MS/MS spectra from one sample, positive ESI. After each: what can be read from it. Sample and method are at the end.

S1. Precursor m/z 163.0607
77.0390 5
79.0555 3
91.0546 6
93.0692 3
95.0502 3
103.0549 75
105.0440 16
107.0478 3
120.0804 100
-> No annotation. It comes off at 0.5 min.

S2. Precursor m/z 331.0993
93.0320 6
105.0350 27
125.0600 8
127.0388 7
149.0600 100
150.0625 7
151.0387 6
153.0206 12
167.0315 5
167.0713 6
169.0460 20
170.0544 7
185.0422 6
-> Best ion formula, uncertain: C12H20NaO9+. This ion alone may not settle the call. It comes off at 0.6 min.
Peak formulas, by exact mass: 125.0600 C7H9O2+ | 127.0388 C6H7O3+ | 149.0600 C9H9O2+ | 151.0387 C8H7O3+ | 167.0315 C6H8NaO4+ | 185.0422 C6H10NaO5+

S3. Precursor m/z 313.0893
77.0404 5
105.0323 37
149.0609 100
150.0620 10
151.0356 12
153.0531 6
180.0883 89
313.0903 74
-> Composition C12H18NaO8+; not identified further. A better scan would help confirm this. It comes off at 0.7 min.

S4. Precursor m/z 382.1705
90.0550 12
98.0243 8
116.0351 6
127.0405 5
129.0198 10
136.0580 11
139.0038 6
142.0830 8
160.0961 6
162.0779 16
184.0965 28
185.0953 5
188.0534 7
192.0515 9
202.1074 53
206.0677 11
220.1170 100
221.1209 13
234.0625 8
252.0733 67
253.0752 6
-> Tentatively CC(C)(COC1OC(CO)C(O)C(O)C1O)C(O)C(=O)NCCC(=O)O or a related isomer (C15H27NO10, [M+H]+). A better scan would help confirm this. It comes off at 0.7 min.
Peak formulas, by exact mass: 90.0550 C3H8NO2+ | 98.0243 C4H4NO2+ | 116.0351 C4H6NO3+ | 160.0961 C7H14NO3+ | 184.0965 C9H14NO3+ | 185.0953 C13H13O+ | 202.1074 C9H16NO4+ | 220.1170 C9H18NO5+
Ranked candidates for C15H27NO10 [M+H]+: CC(C)(COC1OC(CO)C(O)C(O)C1O)C(O)C(=O)NCCC(=O)O: 0.30 | something else: 0.70

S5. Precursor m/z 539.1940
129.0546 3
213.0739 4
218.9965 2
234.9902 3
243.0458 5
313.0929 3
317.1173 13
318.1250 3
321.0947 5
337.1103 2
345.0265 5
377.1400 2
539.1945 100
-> Neutral losses: C6H10O5 to 377.1400. Low-mass fragments fit 129.0546 C6H9O3+. It comes off at 0.8 min.

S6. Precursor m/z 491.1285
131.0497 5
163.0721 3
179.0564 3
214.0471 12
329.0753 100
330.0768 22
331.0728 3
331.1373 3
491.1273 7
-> Neutral losses: C6H10O5 to 329.0753. It comes off at 1.3 min.

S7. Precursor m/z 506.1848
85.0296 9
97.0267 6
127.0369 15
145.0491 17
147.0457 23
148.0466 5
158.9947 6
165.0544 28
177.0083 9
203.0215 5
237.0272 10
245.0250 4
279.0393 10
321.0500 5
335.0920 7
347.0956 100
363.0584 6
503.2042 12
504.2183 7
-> Ion C21H32NO13+, likely [M+NH4]+ of C21H28O13; structure open. It comes off at 1.8 min.

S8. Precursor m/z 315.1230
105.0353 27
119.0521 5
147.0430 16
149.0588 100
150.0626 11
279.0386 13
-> Likely Diethylene glycol dibenzoate, O=C(OCCOCCOC(=O)c1ccccc1)c1ccccc1 (C18H18O5, [M+H]+). A better scan would help confirm this. It comes off at 1.8 min.
Peak formulas, by exact mass: 147.0430 C9H7O2+ | 149.0588 C9H9O2+ (piece *CCOC(=O)c1ccccc1)
Ranked candidates for C18H18O5 [M+H]+: Diethylene glycol dibenzoate, O=C(OCCOCCOC(=O)c1ccccc1)c1ccccc1: 0.83 | something else: 0.17

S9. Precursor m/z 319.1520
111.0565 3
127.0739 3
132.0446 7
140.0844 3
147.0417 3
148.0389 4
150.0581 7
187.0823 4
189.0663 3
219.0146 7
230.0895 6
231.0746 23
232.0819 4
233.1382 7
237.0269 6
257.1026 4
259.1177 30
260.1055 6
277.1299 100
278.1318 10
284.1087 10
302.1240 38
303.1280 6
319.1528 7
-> Best ion formula, uncertain: C14H19N6O3+. It comes off at 2.0 min.
Peak formulas, by exact mass: 132.0446 C8H6NO+ | 148.0389 C8H6NO2+ | 231.0746 C10H9N5O2+• | 257.1026 C13H13N4O2+ | 277.1299 C13H17N4O3+ | 302.1240 C14H16N5O3+ | 319.1528 C14H19N6O3+ precursor

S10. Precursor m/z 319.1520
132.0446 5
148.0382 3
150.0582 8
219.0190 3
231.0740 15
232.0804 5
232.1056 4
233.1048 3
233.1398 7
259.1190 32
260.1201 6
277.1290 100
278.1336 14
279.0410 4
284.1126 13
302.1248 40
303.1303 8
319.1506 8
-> Best ion formula, uncertain: C14H19N6O3+. It comes off at 2.1 min.
Peak formulas, by exact mass: 132.0446 C8H6NO+ | 231.0740 C10H9N5O2+• | 233.1398 C12H17N4O+ | 259.1190 C13H15N4O2+ | 277.1290 C13H17N4O3+ | 302.1248 C14H16N5O3+ | 319.1506 C14H19N6O3+ precursor

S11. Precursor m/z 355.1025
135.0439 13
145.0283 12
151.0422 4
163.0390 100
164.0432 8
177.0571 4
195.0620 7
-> Likely Chlorogenic Acid, O=C(C=Cc1ccc(O)c(O)c1)OC1CC(O)(C(=O)O)CC(O)C1O (C16H18O9, [M+H]+). It comes off at 2.4 min.
Peak formulas, by exact mass: 135.0439 C8H7O2+ (piece *C=Cc1ccc(O)c(O)c1) | 145.0283 C9H5O2+ | 163.0390 C9H7O3+ caffeoyl acylium
Ranked candidates for C16H18O9 [M+H]+: Chlorogenic Acid, O=C(C=Cc1ccc(O)c(O)c1)OC1CC(O)(C(=O)O)CC(O)C1O: 0.86 | Cryptochlorogenic acid, O=C(C=Cc1ccc(O)c(O)c1)OC1C(O)CC(O)(C(=O)O)CC1O: 0.04 | something else: 0.10

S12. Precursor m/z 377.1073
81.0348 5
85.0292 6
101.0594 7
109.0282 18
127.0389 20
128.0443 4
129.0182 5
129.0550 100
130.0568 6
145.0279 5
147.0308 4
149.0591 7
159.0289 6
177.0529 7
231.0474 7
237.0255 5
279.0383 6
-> Tentatively Furaneol 4-(6-malonylglucoside), CC1=C(OC2OC(COC(=O)CC(=O)O)C(O)C(O)C2O)C(=O)C(C)O1 or a related isomer (C15H20O11, [M+H]+). It comes off at 2.6 min.
Peak formulas, by exact mass: 85.0292 C4H5O2+ | 101.0594 C5H9O2+ | 109.0282 C6H5O2+ | 127.0389 C6H7O3+ | 129.0182 C5H5O4+ | 129.0550 C6H9O3+ | 145.0279 C9H5O2+ | 149.0591 C9H9O2+ | 159.0289 C6H7O5+
Ranked candidates for C15H20O11 [M+H]+: Furaneol 4-(6-malonylglucoside), CC1=C(OC2OC(COC(=O)CC(=O)O)C(O)C(O)C2O)C(=O)C(C)O1: 0.52 | CC1=C(OC2OC(COC(=O)CC(=O)O)C(O)C(O)C2O)OC(C)C1=O: 0.05 | something else: 0.43

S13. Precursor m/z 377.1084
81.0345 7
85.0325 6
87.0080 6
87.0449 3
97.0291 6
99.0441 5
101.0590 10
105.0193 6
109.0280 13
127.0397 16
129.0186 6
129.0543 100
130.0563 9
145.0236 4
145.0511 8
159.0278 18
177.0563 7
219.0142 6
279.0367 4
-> Ion C15H21O11+, likely [M+H]+ of C15H20O11; structure open. This ion alone may not settle the call. It comes off at 2.6 min.
Peak formulas, by exact mass: 87.0080 C3H3O3+ | 97.0291 C5H5O2+ | 99.0441 C5H7O2+ | 101.0590 C5H9O2+ | 109.0280 C6H5O2+ | 127.0397 C6H7O3+ | 129.0186 C5H5O4+ | 129.0543 C6H9O3+ | 159.0278 C6H7O5+ | 219.0142 C7H7O8+

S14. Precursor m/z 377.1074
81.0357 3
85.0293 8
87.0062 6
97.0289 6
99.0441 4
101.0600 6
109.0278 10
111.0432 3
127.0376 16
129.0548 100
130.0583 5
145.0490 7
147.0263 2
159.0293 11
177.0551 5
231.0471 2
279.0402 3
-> Tentatively Furaneol 4-(6-malonylglucoside), CC1=C(OC2OC(COC(=O)CC(=O)O)C(O)C(O)C2O)C(=O)C(C)O1 or a related isomer (C15H20O11, [M+H]+). It comes off at 2.7 min.
Peak formulas, by exact mass: 85.0293 C4H5O2+ | 97.0289 C5H5O2+ | 101.0600 C5H9O2+ | 109.0278 C6H5O2+ | 129.0548 C6H9O3+ | 145.0490 C6H9O4+ | 159.0293 C6H7O5+ | 177.0551 C10H9O3+
Ranked candidates for C15H20O11 [M+H]+: Furaneol 4-(6-malonylglucoside), CC1=C(OC2OC(COC(=O)CC(=O)O)C(O)C(O)C2O)C(=O)C(C)O1: 0.54 | CC1=C(OC2OC(COC(=O)CC(=O)O)C(O)C(O)C2O)OC(C)C1=O: 0.05 | something else: 0.41

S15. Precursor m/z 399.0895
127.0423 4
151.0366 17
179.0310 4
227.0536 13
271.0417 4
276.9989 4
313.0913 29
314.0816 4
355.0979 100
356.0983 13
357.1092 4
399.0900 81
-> Composition C15H20NaO11+; not identified further. This ion alone may not settle the call. It comes off at 2.7 min.

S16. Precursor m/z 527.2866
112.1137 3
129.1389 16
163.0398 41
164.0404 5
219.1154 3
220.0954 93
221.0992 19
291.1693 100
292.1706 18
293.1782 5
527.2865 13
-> Tentatively O=C(C=Cc1ccc(O)c(O)c1)NCCCNCCCCNCCCNC(=O)C=Cc1ccc(O)c(O)c1 (C28H38N4O6, [M+H]+). It comes off at 2.7 min.
Peak formulas, by exact mass: 129.1389 C7H17N2+ | 163.0398 C9H7O3+ | 220.0954 C10H12N4O2+• | 291.1693 C16H23N2O3+ | 527.2865 C28H39N4O6+ precursor
Ranked candidates for C28H38N4O6 [M+H]+: O=C(C=Cc1ccc(O)c(O)c1)NCCCNCCCCNCCCNC(=O)C=Cc1ccc(O)c(O)c1: 0.64 | NCCCNCCCCN(CCCNC(=O)C=Cc1ccc(O)c(O)c1)C(=O)C=Cc1ccc(O)c(O)c1: 0.04 | NCCCN(CCCCN(CCCN)C(=O)C=Cc1ccc(O)c(O)c1)C(=O)C=Cc1ccc(O)c(O)c1: 0.04 | something else: 0.28

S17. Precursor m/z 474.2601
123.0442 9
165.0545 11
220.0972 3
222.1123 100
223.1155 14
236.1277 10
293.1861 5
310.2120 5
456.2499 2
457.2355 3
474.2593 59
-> Likely Di-dihydrocaffeoyl spermidine, O=C(CCc1ccc(O)c(O)c1)NCCCCNCCCNC(=O)CCc1ccc(O)c(O)c1 (C25H35N3O6, [M+H]+). It comes off at 3.2 min.
Peak formulas, by exact mass: 123.0442 C7H7O2+ (piece *Cc1ccc(O)c(O)c1) | 165.0545 C9H9O3+ (piece *C(=O)CCc1ccc(O)c(O)c1) | 222.1123 C12H16NO3+ (piece *CCCNC(=O)CCc1ccc(O)c(O)c1) | 236.1277 C13H18NO3+ (piece *CCCCNC(=O)CCc1ccc(O)c(O)c1) | 293.1861 C16H25N2O3+ | 310.2120 C16H28N3O3+ | 474.2593 C25H36N3O6+ precursor
Ranked candidates for C25H35N3O6 [M+H]+: Di-dihydrocaffeoyl spermidine, O=C(CCc1ccc(O)c(O)c1)NCCCCNCCCNC(=O)CCc1ccc(O)c(O)c1: 0.80 | NCCCCN(CCCNC(=O)CCc1ccc(O)c(O)c1)C(=O)CCc1ccc(O)c(O)c1: 0.06 | NCCCNCCCCN(C(=O)CCc1ccc(O)c(O)c1)C(=O)CCc1ccc(O)c(O)c1: 0.03 | NCCCN(CCCCNC(=O)CCc1ccc(O)c(O)c1)C(=O)CCc1ccc(O)c(O)c1: 0.03 | something else: 0.08

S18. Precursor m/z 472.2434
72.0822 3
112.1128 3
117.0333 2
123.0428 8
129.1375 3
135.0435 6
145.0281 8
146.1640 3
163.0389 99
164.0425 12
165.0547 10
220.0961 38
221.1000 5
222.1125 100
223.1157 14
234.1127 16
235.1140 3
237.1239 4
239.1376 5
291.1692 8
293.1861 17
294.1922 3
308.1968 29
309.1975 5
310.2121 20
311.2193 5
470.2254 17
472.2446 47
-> Tentatively O=C(C=Cc1ccc(O)c(O)c1)NCCCCNCCCNC(=O)CCc1ccc(O)c(O)c1 (C25H33N3O6, [M+H]+). It comes off at 3.3 min.
Peak formulas, by exact mass: 135.0435 C8H7O2+ | 145.0281 C9H5O2+ | 163.0389 C9H7O3+ | 165.0547 C9H9O3+ | 220.0961 C12H14NO3+ | 222.1125 C12H16NO3+ | 234.1127 C13H16NO3+ | 291.1692 C16H23N2O3+ | 293.1861 C16H25N2O3+ | 308.1968 C16H26N3O3+ | 310.2121 C16H28N3O3+ | 472.2446 C25H34N3O6+ precursor
Ranked candidates for C25H33N3O6 [M+H]+: O=C(C=Cc1ccc(O)c(O)c1)NCCCCNCCCNC(=O)CCc1ccc(O)c(O)c1: 0.67 | something else: 0.33

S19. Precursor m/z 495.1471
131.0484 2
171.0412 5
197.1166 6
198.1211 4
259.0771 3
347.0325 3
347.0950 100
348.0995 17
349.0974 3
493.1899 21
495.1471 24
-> Ion C21H28NaO12+, likely [M+Na]+ of C21H28O12; structure open. A better scan would help confirm this. It comes off at 3.3 min.
Peak formulas, by exact mass: 171.0412 C9H8NaO2+ | 197.1166 C11H17O3+ | 347.0950 C12H20NaO10+ | 495.1471 C21H28NaO12+ precursor
Ranked candidates for C21H28O12 [M+Na]+: CC1OC(OCC2OC(OC(=O)C=Cc3ccc(O)cc3)C(O)C(O)C2O)C(O)C(O)C1O: 0.25 | something else: 0.75

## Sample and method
Source given for the study: food metagenome
Instrument: maXis
This injection: material: ground cherry; method: dilution 1x
Data set: GFOP - subsets - Qemistree
